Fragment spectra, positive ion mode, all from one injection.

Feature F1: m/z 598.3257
m/z = 67.0546, rel = 29, id = C5H7+
m/z = 81.0701, rel = 57, id = C6H9+
m/z = 95.0857, rel = 55, id = C7H11+
m/z = 109.1014, rel = 37, id = C8H13+
m/z = 121.1013, rel = 24, id = C9H13+
m/z = 123.1170, rel = 32, id = C9H15+
m/z = 161.1328, rel = 21, id = C12H17+
m/z = 245.2266, rel = 82, id = C18H29+
m/z = 263.2368, rel = 100, id = C18H31O+
m/z = 337.2738, rel = 70, id = C21H37O3+
Annotation: A weak lead: SQMG 18:2, C27H48O11S, [M+NH4]+. Eluted at 4.1 min.

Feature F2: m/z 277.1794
m/z = 57.0704, rel = 57, id = C4H9+
m/z = 79.0545, rel = 27, id = C6H7+
m/z = 93.0701, rel = 48, id = C7H9+
m/z = 107.0855, rel = 36, id = C8H11+
m/z = 121.1014, rel = 34, id = C9H13+
m/z = 135.1171, rel = 28, id = C10H15+
m/z = 147.0443, rel = 67, id = C9H7O2+
m/z = 156.0361, rel = 57
m/z = 165.0548, rel = 100, id = C9H9O3+
m/z = 221.1176, rel = 47, id = C13H17O3+ (loss of C4H8)
Annotation: Ion formula probably C17H25O3+. This scan alone may not settle the call. Eluted at 4.2 min.

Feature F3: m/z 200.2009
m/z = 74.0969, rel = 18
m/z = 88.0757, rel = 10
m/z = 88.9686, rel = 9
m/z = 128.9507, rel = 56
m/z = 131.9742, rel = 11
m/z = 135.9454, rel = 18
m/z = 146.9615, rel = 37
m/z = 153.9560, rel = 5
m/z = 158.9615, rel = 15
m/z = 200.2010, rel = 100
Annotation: Likely formula C12H25NO ([M+H]+, ion C12H26NO+). Much of the strong signal is not assigned to this ion. Eluted at 4.2 min.

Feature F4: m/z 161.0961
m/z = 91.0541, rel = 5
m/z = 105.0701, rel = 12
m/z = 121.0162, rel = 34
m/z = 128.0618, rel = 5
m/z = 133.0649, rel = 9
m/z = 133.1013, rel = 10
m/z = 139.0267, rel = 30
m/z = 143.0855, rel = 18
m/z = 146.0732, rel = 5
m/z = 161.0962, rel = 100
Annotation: Ion formula C11H13O+; adduct and structure open. Eluted at 4.2 min.

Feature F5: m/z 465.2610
m/z = 55.0547, rel = 10, id = C4H7+
m/z = 69.0702, rel = 20, id = C5H9+
m/z = 83.0857, rel = 23, id = C6H11+
m/z = 97.1013, rel = 18, id = C7H13+
m/z = 98.9842, rel = 22, id = H4O4P+
m/z = 155.0105, rel = 70, id = C3H8O5P+
m/z = 237.2215, rel = 10, id = C16H29O+
m/z = 311.2575, rel = 100, id = C19H35O3+
m/z = 312.2612, rel = 10
m/z = 447.2509, rel = 13, id = C22H40O7P+ (loss of H2O)
Annotation: A weak lead: LPG 16:1, C22H43O9P, [M+H-H2O]+. Eluted at 4.2 min.

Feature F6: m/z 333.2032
m/z = 57.0703, rel = 8, id = C4H9+
m/z = 67.0546, rel = 9, id = C5H7+
m/z = 69.0701, rel = 6, id = C5H9+
m/z = 71.0859, rel = 7, id = C5H11+
m/z = 81.0701, rel = 10, id = C6H9+
m/z = 91.0542, rel = 9, id = C7H7+
m/z = 93.0700, rel = 6, id = C7H9+
m/z = 95.0856, rel = 12, id = C7H11+
m/z = 109.1015, rel = 6, id = C8H13+
m/z = 333.2036, rel = 100, id = precursor
Annotation: Likely formula C18H30O4 ([M+Na]+, ion C18H30NaO4+). Eluted at 4.3 min.

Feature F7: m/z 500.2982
m/z = 55.0549, rel = 5, id = C4H7+
m/z = 57.0341, rel = 9, id = C3H5O+
m/z = 57.0704, rel = 4, id = C4H9+
m/z = 69.0704, rel = 12, id = C5H9+
m/z = 83.0857, rel = 14, id = C6H11+
m/z = 97.1013, rel = 13, id = C7H13+
m/z = 123.1171, rel = 4, id = C9H15+
m/z = 265.1215, rel = 8, id = C18H17O2+
m/z = 311.2575, rel = 100, id = C19H35O3+
m/z = 312.2611, rel = 9
Annotation: Probably LPG 16:1, C22H43O9P, as [M+NH4]+. Eluted at 4.3 min.

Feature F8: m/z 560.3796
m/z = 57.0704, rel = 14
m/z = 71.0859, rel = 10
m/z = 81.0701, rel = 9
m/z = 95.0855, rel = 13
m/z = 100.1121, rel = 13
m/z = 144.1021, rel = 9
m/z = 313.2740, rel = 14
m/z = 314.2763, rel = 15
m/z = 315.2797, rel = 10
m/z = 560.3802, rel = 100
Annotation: By mass alone: 144.1021 C7H14NO2+, 100.1121 C6H14N+, 95.0855 C7H11+, 81.0701 C6H9+, 71.0859 C5H11+, 57.0704 C4H9+. Eluted at 4.3 min.

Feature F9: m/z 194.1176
m/z = 58.0656, rel = 17, id = C3H8N+
m/z = 89.0597, rel = 3
m/z = 107.0491, rel = 2, id = C7H7O+ (loss of C4H9NO)
m/z = 135.0441, rel = 53, id = C8H7O2+ (loss of C3H9N)
m/z = 136.0472, rel = 2
m/z = 194.1176, rel = 100, id = precursor
Annotation: Tentatively (4-carboxyphenyl)methyl-trimethylazanium, C[N+](C)(C)Cc1ccc(C(=O)O)cc1 (C11H16NO2, [M]+). Eluted at 4.3 min.
Candidates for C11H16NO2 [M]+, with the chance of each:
  (4-carboxyphenyl)methyl-trimethylazanium, C[N+](C)(C)Cc1ccc(C(=O)O)cc1: 0.58
  (3-carboxyphenyl)methyl-trimethylazanium, C[N+](C)(C)Cc1cccc(C(=O)O)c1: 0.06
  something else: 0.36

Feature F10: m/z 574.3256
m/z = 57.0704, rel = 21, id = C4H9+
m/z = 71.0858, rel = 19, id = C5H11+
m/z = 81.0700, rel = 11, id = C6H9+
m/z = 83.0857, rel = 11, id = C6H11+
m/z = 85.1013, rel = 14, id = C6H13+
m/z = 95.0856, rel = 20, id = C7H11+
m/z = 109.1012, rel = 11, id = C8H13+
m/z = 239.2370, rel = 25, id = C16H31O+
m/z = 313.2732, rel = 100, id = C19H37O3+
m/z = 314.2765, rel = 9
Annotation: A weak lead: SQMG 16:0, C25H48O11S, [M+NH4]+. Eluted at 4.3 min.

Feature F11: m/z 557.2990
m/z = 57.0704, rel = 36, id = C4H9+
m/z = 67.0546, rel = 11, id = C5H7+
m/z = 71.0858, rel = 32, id = C5H11+
m/z = 81.0700, rel = 22, id = C6H9+
m/z = 83.0857, rel = 19, id = C6H11+
m/z = 85.1013, rel = 23, id = C6H13+
m/z = 95.0855, rel = 32, id = C7H11+
m/z = 109.1012, rel = 17, id = C8H13+
m/z = 239.2369, rel = 31, id = C16H31O+
m/z = 313.2732, rel = 100, id = C19H37O3+
Annotation: Probably SQMG 16:0, C25H48O11S, as [M+H]+. Eluted at 4.3 min.

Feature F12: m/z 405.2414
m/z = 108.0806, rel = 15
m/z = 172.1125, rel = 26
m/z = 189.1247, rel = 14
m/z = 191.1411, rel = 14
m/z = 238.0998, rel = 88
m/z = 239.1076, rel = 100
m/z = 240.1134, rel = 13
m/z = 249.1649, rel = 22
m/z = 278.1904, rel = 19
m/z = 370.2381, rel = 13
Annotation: By mass alone: 172.1125 C12H14N+, 108.0806 C7H10N+. Eluted at 4.3 min.

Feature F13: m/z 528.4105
m/z = 57.0704, rel = 17, id = C4H9+
m/z = 71.0859, rel = 21, id = C5H11+
m/z = 73.0651, rel = 5, id = C4H9O+
m/z = 85.1013, rel = 22, id = C6H13+
m/z = 89.0598, rel = 100, id = C4H9O2+
m/z = 117.0911, rel = 5, id = C6H13O2+
m/z = 133.0860, rel = 48, id = C6H13O3+
m/z = 177.1123, rel = 14, id = C8H17O4+
m/z = 229.2165, rel = 5, id = C14H29O2+
m/z = 371.2280, rel = 5, id = C16H35O9+
Annotation: [M+NH4]+ of C26H54O9; probably CCCCCCCCCCOCCOCCOCCOCCOCCOCCOCCOCCO or a near isomer. Class: Organooxygen compounds. Eluted at 4.4 min.
Candidates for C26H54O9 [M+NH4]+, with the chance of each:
  CCCCCCCCCCOCCOCCOCCOCCOCCOCCOCCOCCO: 0.71
  something else: 0.29

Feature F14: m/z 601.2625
m/z = 59.0256, rel = 3
m/z = 67.0544, rel = 3, id = C5H7+
m/z = 93.0703, rel = 5, id = C7H9+
m/z = 198.9637, rel = 4
m/z = 270.9860, rel = 15
m/z = 307.7804, rel = 3
m/z = 331.3740, rel = 3
m/z = 407.7970, rel = 3
m/z = 482.5883, rel = 4
m/z = 601.2631, rel = 100, id = precursor
Annotation: Ion formula probably C30H42NaO11+. Eluted at 4.4 min.

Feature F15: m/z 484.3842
m/z = 57.0704, rel = 25, id = C4H9+
m/z = 71.0858, rel = 28, id = C5H11+
m/z = 83.0857, rel = 6, id = C6H11+
m/z = 85.1013, rel = 27, id = C6H13+
m/z = 89.0598, rel = 100, id = C4H9O2+
m/z = 133.0860, rel = 50, id = C6H13O3+
m/z = 177.1123, rel = 15, id = C8H17O4+
m/z = 313.2732, rel = 42
m/z = 327.2013, rel = 10, id = C14H31O8+
m/z = 467.3583, rel = 8, id = C24H51O8+ (loss of NH3)
Annotation: Tentatively CCCCCCCCCCOCCOCCOCCOCCOCCOCCOCCO or a related isomer (C24H50O8, [M+NH4]+). Class: Organooxygen compounds. Eluted at 4.4 min.
Candidates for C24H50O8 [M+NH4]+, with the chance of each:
  CCCCCCCCCCOCCOCCOCCOCCOCCOCCOCCO: 0.66
  something else: 0.34

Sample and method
Source given for the study: environmental samples
Mass spectrometer: Q Exactive
Preparation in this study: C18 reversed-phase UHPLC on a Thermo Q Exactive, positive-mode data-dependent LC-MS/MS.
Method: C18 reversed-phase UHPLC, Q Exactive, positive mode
Study: EMP 500 Metabolomics
Tags: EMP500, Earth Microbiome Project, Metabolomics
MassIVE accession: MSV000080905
